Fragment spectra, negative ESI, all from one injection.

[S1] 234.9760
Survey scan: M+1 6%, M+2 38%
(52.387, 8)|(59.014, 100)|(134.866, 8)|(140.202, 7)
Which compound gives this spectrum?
Reads as inorganic or metal-containing ion. This scan alone may not settle the call. (p = 0.78). RT = 8.4 min Energy setting: 77.

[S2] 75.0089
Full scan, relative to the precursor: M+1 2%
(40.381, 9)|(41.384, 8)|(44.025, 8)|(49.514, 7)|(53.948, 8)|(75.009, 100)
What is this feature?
Ion formula probably C2H3O3-. RT = 8.4 min Energy setting: 77.

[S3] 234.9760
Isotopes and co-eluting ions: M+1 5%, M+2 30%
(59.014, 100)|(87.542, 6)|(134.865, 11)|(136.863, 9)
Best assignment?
Reads as inorganic or metal-containing ion. This scan alone may not settle the call. (p = 0.78). RT = 8.5 min Energy setting: 77.

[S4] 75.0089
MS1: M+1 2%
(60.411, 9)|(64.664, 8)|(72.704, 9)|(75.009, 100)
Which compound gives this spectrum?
Ion formula probably C2H3O3-. This scan alone may not settle the call. RT = 8.3 min Energy setting: 77.

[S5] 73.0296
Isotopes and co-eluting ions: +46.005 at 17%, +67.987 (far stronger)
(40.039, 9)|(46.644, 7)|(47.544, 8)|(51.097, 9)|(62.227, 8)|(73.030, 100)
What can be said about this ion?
Composition C3H5O2-; not identified further. This scan alone may not settle the call. RT = 8.3 min Energy setting: 77.

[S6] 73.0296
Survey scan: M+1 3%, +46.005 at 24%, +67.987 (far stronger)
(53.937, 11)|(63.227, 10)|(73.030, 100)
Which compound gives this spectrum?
Composition C3H5O2-; not identified further. May be an in-source fragment. RT = 8.4 min Energy setting: 77.

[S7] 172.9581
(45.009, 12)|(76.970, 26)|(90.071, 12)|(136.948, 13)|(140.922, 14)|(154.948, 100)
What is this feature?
Reads as inorganic or metal-containing ion. (p = 0.65) The spectrum may be mixed. RT = 8.5 min Energy setting: 77.

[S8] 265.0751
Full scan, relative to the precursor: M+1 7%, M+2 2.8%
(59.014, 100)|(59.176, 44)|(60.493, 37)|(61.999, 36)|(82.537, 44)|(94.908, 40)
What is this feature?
Ion formula probably C10H17O6S-. This scan alone may not settle the call. Some main peaks are unassigned, so the spectrum may be mixed. RT = 8.5 min Energy setting: 77.

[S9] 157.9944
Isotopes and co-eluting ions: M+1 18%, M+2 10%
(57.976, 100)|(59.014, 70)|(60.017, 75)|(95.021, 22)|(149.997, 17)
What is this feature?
Precursor loses H3PO4 to 60.017. No formula scored well. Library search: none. RT = 8.4 min Energy setting: 77.

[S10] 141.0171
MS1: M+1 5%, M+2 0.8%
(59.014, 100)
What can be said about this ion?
Ion formula probably C4H6NaO4-. Another ion of the same compound would help confirm this. (p = 0.89). RT = 8.5 min Energy setting: 77.
Fragment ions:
- 59.014 C2H3O2-

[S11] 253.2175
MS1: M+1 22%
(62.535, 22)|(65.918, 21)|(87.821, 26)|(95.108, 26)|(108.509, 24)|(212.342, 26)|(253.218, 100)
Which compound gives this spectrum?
Composition C16H29O2-; not identified further. This scan alone may not settle the call. Some main peaks are unassigned, so the spectrum may be mixed. RT = 8.5 min Energy setting: 77.

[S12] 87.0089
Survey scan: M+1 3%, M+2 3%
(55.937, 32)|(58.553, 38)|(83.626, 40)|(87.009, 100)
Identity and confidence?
Ion formula probably C3H3O3-. This scan alone may not settle the call. Some main peaks are unassigned, so the spectrum may be mixed. RT = 8.5 min Energy setting: 77.

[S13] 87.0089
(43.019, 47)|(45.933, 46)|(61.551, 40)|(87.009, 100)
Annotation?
Composition C3H3O3-; not identified further. This scan alone may not settle the call. RT = 8.4 min Energy setting: 77.

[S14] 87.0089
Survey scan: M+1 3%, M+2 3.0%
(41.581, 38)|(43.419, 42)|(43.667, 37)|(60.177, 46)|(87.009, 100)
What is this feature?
Ion formula probably C3H3O3-. This scan alone may not settle the call. Some main peaks are unassigned, so the spectrum may be mixed. RT = 8.3 min Energy setting: 77.

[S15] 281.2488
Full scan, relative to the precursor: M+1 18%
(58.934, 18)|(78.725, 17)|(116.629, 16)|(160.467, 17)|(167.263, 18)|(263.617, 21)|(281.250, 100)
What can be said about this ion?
Ion formula probably C18H33O2-. This scan alone may not settle the call. Some main peaks are unassigned, so the spectrum may be mixed. RT = 8.4 min Energy setting: 77.

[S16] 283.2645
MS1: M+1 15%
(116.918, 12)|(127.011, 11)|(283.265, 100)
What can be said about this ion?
Composition C18H35O2-; not identified further. This scan alone may not settle the call. RT = 8.5 min Energy setting: 77.

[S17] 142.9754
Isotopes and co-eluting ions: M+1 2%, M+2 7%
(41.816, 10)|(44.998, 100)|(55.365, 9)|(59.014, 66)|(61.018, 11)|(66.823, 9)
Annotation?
Probably not a sample metabolite as such: salt cluster ion, C3H4O4K-. (p = 0.97). RT = 8.4 min Energy setting: 77.

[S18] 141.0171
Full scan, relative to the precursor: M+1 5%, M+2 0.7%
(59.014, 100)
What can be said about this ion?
Ion formula probably C4H6NaO4-. Another ion of the same compound would help confirm this. (p = 0.90). RT = 8.4 min Energy setting: 77.
Fragment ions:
- 59.014 C2H3O2-

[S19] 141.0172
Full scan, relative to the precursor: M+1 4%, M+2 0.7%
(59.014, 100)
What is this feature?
Ion formula probably C4H6NaO4-. Another ion of the same compound would help confirm this. (p = 0.72). RT = 8.4 min Energy setting: 77.
Fragment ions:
- 59.014 C2H3O2-

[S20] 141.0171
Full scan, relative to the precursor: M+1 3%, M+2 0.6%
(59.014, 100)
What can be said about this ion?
Ion formula probably C4H6NaO4-. Another ion of the same compound would help confirm this. (p = 0.87). RT = 8.5 min Energy setting: 77.
Fragment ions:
- 59.014 C2H3O2-

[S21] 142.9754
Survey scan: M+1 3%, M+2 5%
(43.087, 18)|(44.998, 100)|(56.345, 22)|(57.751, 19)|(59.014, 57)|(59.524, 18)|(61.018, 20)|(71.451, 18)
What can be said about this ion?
Probably not a sample metabolite as such: salt cluster ion, C3H4O4K-. (p = 0.97). RT = 8.5 min Energy setting: 77.

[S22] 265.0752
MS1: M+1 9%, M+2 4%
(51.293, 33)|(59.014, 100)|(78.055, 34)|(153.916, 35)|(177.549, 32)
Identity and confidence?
Ion formula probably C10H17O6S-. This scan alone may not settle the call. Some main peaks are unassigned, so the spectrum may be mixed. RT = 8.3 min Energy setting: 77.

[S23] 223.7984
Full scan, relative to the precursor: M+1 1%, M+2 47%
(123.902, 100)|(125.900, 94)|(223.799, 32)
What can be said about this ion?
Reads as inorganic or metal-containing ion. This scan alone may not settle the call. (p = 0.78). RT = 8.4 min Energy setting: 77.

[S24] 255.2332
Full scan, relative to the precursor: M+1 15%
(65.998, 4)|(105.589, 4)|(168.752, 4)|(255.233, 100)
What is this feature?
Ion formula probably C16H31O2-. This scan alone may not settle the call. RT = 8.4 min Energy setting: 77.

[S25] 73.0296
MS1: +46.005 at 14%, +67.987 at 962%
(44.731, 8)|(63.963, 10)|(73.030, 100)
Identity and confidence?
Composition C3H5O2-; not identified further. This scan alone may not settle the call. RT = 8.5 min Energy setting: 77.

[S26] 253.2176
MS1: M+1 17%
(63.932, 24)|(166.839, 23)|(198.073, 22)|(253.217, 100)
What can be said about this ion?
Composition C16H29O2-; not identified further. RT = 8.4 min Energy setting: 77.

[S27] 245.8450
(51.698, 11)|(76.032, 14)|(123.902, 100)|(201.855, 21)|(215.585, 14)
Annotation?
Reads as inorganic or metal-containing ion. This scan alone may not settle the call. (p = 0.78). RT = 8.5 min Energy setting: 77.

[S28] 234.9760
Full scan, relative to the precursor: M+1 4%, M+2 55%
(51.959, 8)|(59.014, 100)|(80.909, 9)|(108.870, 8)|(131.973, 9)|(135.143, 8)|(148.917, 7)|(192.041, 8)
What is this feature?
Reads as inorganic or metal-containing ion. This scan alone may not settle the call. (p = 0.78). RT = 8.4 min Energy setting: 77.

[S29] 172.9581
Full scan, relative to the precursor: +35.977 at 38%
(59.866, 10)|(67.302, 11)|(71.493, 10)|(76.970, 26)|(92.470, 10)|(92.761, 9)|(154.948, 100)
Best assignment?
Reads as inorganic or metal-containing ion. This scan alone may not settle the call. (p = 0.78). RT = 8.4 min Energy setting: 77.

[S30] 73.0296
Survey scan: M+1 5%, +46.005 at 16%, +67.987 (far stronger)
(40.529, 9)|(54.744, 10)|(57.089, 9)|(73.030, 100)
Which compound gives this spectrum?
Composition C3H5O2-; not identified further. This scan alone may not settle the call. RT = 8.4 min Energy setting: 77.

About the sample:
Acquired on: Thermo Orbitrap Exploris 240
Run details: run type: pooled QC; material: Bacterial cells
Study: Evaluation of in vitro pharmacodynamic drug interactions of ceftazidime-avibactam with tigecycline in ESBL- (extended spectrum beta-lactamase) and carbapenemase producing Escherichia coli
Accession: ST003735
